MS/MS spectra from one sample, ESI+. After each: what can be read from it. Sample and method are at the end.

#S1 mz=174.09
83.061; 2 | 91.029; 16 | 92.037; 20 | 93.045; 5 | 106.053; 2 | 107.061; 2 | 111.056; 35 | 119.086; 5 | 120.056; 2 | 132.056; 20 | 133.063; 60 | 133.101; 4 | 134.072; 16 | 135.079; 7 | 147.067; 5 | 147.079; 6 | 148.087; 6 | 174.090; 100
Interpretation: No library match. No confident formula. By mass alone: 147.067 C7H7N4+, 134.072 C7H8N3+, 132.056 C7H6N3+, 119.086 C9H11+. RT 10.6 min.

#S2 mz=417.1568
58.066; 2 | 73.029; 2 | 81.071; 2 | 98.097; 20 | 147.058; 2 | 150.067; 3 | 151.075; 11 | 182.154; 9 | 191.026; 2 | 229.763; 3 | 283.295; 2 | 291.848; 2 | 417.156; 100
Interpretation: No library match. No confident formula. By mass alone: 98.097 C6H12N+, 81.071 C6H9+, 73.029 C3H5O2+, 58.066 C3H8N+. RT 10.6 min.

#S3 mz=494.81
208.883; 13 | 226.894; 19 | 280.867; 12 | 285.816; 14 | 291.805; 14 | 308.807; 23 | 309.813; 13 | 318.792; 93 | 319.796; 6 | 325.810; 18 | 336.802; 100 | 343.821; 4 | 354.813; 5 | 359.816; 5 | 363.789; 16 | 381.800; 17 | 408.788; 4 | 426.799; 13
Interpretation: Reads as inorganic or metal-containing ion. RT 10.6 min.

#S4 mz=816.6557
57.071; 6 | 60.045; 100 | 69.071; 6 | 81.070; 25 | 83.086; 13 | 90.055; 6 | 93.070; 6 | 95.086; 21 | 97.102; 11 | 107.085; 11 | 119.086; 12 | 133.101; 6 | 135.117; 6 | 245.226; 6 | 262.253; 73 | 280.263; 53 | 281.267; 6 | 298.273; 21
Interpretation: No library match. No confident formula. By mass alone: 135.117 C10H15+, 133.101 C10H13+, 119.086 C9H11+, 107.085 C8H11+, 97.102 C7H13+, 95.086 C7H11+, 93.070 C7H9+, 90.055 C3H8NO2+, 83.086 C6H11+, 81.070 C6H9+, 69.071 C5H9+, 60.045 C2H6NO+, 57.071 C4H9+. RT 10.7 min.

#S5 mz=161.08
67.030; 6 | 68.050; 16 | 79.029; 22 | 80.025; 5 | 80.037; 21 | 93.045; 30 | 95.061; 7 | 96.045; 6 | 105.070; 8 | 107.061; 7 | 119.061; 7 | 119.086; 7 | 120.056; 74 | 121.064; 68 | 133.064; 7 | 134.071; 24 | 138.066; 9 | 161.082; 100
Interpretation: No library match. No confident formula. By mass alone: 107.061 C6H7N2+, 96.045 C5H6NO+, 95.061 C5H7N2+, 93.045 C5H5N2+, 80.025 C3H2N3+, 79.029 C4H3N2+, 68.050 C4H6N+, 67.030 C3H3N2+. RT 10.7 min.

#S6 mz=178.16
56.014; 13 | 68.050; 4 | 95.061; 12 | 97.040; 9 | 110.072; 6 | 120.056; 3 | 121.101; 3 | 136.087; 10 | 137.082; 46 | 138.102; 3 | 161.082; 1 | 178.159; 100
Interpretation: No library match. No confident formula. By mass alone: 68.050 C4H6N+. RT 10.7 min.

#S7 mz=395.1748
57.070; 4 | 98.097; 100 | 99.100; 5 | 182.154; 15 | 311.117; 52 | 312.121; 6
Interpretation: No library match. No confident formula. By mass alone: 98.097 C6H12N+. RT 10.7 min.

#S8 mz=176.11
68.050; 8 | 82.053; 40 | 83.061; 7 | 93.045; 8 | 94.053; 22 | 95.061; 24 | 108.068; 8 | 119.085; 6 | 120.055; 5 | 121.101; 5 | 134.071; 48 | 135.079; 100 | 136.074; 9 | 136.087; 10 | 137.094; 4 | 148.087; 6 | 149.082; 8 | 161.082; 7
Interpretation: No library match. No confident formula. RT 10.7 min.

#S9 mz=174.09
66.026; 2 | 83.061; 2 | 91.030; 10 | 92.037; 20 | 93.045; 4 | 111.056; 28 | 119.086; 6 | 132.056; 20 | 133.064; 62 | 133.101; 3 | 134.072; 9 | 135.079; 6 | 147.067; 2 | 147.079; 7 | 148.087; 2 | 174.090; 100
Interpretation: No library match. No confident formula. By mass alone: 134.072 C7H8N3+, 132.056 C7H6N3+, 119.086 C9H11+. RT 10.7 min.

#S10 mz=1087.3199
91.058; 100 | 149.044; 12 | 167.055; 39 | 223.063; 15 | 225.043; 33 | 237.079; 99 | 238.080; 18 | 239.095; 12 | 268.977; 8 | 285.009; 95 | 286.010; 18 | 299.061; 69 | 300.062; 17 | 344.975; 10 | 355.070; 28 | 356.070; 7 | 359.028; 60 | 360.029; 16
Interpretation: Reads as siloxane background ion. RT 10.7 min.

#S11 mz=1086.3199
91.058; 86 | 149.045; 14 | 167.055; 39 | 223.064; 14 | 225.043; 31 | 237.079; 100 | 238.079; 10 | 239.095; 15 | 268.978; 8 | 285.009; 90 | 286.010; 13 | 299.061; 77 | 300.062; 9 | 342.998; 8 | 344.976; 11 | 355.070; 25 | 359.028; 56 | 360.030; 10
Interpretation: Reads as siloxane background ion. RT 10.7 min.

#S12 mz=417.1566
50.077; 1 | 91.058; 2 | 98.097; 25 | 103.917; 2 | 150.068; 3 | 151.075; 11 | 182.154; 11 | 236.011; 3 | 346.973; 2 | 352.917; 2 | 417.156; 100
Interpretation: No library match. No confident formula. By mass alone: 98.097 C6H12N+. RT 10.7 min.

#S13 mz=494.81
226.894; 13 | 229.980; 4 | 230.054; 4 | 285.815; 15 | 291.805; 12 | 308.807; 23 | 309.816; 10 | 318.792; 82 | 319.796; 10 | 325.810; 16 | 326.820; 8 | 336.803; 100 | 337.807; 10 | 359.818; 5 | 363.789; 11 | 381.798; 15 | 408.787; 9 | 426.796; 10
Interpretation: Reads as inorganic or metal-containing ion. RT 10.7 min.

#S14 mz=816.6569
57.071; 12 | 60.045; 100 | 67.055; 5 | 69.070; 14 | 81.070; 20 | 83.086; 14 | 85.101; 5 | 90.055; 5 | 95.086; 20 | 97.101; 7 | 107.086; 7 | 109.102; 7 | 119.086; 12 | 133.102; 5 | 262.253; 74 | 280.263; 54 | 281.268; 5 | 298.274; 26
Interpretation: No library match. No confident formula. By mass alone: 133.102 C10H13+, 119.086 C9H11+, 109.102 C8H13+, 107.086 C8H11+, 97.101 C7H13+, 95.086 C7H11+, 90.055 C3H8NO2+, 85.101 C6H13+, 83.086 C6H11+, 81.070 C6H9+, 69.070 C5H9+, 67.055 C5H7+, 60.045 C2H6NO+, 57.071 C4H9+. RT 10.7 min.

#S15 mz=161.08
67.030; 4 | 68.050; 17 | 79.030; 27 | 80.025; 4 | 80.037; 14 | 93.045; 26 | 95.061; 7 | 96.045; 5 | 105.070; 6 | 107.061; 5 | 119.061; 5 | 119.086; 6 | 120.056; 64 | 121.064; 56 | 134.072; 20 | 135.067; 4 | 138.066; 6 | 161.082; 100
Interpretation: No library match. No confident formula. By mass alone: 107.061 C6H7N2+, 96.045 C5H6NO+, 95.061 C5H7N2+, 93.045 C5H5N2+, 79.030 C4H3N2+, 68.050 C4H6N+, 67.030 C3H3N2+. RT 10.7 min.

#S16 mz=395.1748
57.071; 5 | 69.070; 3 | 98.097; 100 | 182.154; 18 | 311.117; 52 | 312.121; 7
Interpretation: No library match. No confident formula. By mass alone: 98.097 C6H12N+. RT 10.7 min.

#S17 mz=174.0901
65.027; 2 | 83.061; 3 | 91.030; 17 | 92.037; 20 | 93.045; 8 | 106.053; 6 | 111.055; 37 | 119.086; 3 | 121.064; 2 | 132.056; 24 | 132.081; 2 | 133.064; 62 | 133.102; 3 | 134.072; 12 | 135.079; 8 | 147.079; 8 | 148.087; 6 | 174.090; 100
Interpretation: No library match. No confident formula. By mass alone: 134.072 C7H8N3+, 132.056 C7H6N3+. RT 10.8 min.

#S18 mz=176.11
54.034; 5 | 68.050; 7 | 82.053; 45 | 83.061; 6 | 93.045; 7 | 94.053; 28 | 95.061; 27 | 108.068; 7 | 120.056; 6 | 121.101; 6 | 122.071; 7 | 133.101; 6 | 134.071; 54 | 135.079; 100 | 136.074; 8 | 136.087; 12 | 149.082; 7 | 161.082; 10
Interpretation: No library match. No confident formula. RT 10.8 min.

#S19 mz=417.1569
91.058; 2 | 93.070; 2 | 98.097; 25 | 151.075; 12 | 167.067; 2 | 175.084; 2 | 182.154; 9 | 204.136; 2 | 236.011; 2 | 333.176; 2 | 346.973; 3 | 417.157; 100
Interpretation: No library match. No confident formula. By mass alone: 98.097 C6H12N+, 93.070 C7H9+. RT 10.8 min.

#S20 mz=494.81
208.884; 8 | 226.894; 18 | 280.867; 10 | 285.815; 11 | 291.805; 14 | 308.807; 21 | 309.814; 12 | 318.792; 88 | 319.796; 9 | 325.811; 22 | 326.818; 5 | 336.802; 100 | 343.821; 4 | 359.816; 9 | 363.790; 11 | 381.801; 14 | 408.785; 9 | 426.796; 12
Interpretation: Reads as inorganic or metal-containing ion. RT 10.8 min.

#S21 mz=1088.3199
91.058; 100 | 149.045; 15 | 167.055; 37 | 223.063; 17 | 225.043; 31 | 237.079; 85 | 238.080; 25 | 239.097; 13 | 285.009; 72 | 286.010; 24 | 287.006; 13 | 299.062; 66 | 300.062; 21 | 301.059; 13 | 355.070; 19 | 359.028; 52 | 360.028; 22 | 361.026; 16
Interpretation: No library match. No confident formula. By mass alone: 149.045 C5H9O5+. RT 10.8 min.

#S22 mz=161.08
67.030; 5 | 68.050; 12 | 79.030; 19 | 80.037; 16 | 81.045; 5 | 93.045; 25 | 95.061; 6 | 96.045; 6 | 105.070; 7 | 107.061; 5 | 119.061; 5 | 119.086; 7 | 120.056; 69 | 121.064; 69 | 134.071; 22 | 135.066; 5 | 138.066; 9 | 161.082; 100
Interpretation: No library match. No confident formula. By mass alone: 107.061 C6H7N2+, 96.045 C5H6NO+, 95.061 C5H7N2+, 93.045 C5H5N2+, 81.045 C4H5N2+, 79.030 C4H3N2+, 68.050 C4H6N+, 67.030 C3H3N2+. RT 10.8 min.

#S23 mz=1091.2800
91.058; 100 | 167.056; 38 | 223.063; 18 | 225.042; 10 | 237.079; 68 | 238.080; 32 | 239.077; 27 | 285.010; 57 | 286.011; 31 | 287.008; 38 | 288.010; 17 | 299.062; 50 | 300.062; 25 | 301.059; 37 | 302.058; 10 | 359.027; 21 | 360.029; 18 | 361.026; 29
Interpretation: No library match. No confident formula. RT 10.8 min.

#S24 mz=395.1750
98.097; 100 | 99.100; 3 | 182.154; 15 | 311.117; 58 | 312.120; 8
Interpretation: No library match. No confident formula. By mass alone: 98.097 C6H12N+. RT 10.8 min.

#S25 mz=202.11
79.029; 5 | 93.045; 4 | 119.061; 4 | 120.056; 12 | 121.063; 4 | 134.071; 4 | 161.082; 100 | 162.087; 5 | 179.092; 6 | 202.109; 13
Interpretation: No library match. No confident formula. By mass alone: 120.056 C6H6N3+, 79.029 C4H3N2+. RT 10.8 min.

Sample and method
Species: Euphorbiaceae
Instrument: Q-Exactive Plus
Preparation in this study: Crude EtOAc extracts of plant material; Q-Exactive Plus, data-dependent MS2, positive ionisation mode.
Extract: ethyl acetate
Setting: New Caledonia
Material: plant crude extract
Method: Q-Exactive Plus, ddMS2, positive mode
Dataset: New Caledonian Euphorbiaceae part1
